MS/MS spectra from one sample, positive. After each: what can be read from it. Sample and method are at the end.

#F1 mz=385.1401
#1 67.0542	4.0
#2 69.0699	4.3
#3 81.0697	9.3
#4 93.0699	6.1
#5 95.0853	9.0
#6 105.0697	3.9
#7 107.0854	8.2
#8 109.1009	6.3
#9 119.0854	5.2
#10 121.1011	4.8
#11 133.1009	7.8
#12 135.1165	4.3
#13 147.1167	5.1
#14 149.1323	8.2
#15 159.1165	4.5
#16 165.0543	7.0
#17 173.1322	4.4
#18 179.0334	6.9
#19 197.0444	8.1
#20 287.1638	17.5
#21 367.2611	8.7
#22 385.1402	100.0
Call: Ion formula probably C20H26KO5+. Retention time: 372 s.
Assigned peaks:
  385.1402: C20H26KO5+ precursor
  287.1638: C18H23O3+ (C2H3KO2 lost)
  197.0444: C9H9O5+
  179.0334: C9H7O4+
  173.1322: C13H17+
  165.0543: C9H9O3+
  159.1165: C12H15+
  149.1323: C11H17+
  147.1167: C11H15+
  135.1165: C10H15+
  121.1011: C9H13+
  119.0854: C9H11+
  109.1009: C8H13+
  107.0854: C8H11+
  105.0697: C8H9+
  95.0853: C7H11+
  93.0699: C7H9+
  81.0697: C6H9+
  69.0699: C5H9+
  67.0542: C5H7+

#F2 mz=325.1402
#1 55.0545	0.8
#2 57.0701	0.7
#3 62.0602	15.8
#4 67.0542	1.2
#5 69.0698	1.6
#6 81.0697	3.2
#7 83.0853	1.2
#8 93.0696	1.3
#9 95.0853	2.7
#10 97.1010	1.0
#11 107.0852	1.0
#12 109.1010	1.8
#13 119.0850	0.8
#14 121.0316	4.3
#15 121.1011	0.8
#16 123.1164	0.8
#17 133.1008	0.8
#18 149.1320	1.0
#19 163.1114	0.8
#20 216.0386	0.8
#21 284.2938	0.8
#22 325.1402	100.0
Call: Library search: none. No confident formula. By mass alone: 149.1320 C11H17+, 121.1011 C9H13+, 119.0850 C9H11+, 109.1010 C8H13+, 107.0852 C8H11+, 97.1010 C7H13+, 95.0853 C7H11+, 93.0696 C7H9+, 83.0853 C6H11+, 81.0697 C6H9+, 69.0698 C5H9+, 67.0542 C5H7+, 62.0602 C2H8NO+, 55.0545 C4H7+. Retention time: 376 s.

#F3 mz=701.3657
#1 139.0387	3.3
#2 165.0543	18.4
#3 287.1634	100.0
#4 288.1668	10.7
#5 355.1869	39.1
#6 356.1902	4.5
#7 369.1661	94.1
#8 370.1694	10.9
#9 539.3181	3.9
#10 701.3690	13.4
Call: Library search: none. Candidate ion formulas, none certain: C34H57N2O11S+ 0.25. Retention time: 376 s.

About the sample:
Species: Alternaria
MS platform: Q Exactive
Study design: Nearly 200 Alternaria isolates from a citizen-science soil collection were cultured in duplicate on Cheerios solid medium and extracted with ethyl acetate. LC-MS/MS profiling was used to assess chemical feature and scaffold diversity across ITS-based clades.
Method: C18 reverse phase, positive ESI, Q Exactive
Extract: ethyl acetate
Time: 3 weeks
Material: fungal culture extract
Project: Chemical and Genetic Fungal Diversity
